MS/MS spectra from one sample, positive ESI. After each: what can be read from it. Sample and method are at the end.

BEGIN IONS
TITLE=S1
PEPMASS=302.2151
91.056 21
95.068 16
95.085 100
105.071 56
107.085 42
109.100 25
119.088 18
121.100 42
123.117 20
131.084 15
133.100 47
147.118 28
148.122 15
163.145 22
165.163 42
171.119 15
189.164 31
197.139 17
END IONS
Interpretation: By mass alone: 165.163 C12H21+, 123.117 C9H15+, 95.085 C7H11+. Tentative formulas, best first: C16H32NO2S+ (57% of fragment height). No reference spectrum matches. Retention time: 2.8 min.

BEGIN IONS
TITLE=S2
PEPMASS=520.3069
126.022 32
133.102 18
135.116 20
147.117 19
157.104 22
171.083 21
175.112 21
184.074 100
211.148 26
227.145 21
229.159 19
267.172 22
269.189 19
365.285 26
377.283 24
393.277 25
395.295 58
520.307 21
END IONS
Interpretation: By mass alone: 147.117 C11H15+, 135.116 C10H15+, 133.102 C10H13+. Formula: undetermined. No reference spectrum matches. Retention time: 3.0 min.

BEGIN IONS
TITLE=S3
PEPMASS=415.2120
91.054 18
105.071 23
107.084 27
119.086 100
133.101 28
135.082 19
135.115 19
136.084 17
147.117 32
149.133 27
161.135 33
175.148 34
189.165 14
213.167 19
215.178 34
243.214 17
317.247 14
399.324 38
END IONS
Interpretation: Tentative composition C24H31O6+. Retention time: 3.1 min.
Fragment ions: m/z 189.165 C14H21+; m/z 175.148 C13H19+; m/z 149.133 C11H17+; m/z 147.117 C11H15+; m/z 135.082 C9H11O+; m/z 133.101 C10H13+; m/z 119.086 C9H11+; m/z 105.071 C8H9+; m/z 91.054 C7H7+

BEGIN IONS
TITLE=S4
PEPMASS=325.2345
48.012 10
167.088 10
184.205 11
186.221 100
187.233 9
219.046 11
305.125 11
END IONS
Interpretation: Tentative composition C19H33O4+. This scan alone may not settle the call. Much of the strong signal is not assigned to this ion. Retention time: 4.5 min.

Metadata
Organism: Mus musculus
Mass spectrometer: impact
Study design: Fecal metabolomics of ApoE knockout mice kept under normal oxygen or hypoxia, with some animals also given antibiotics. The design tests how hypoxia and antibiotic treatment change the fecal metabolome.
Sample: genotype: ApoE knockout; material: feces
Study: ApoE-Knockout Mice Hypoxia Antibiotics
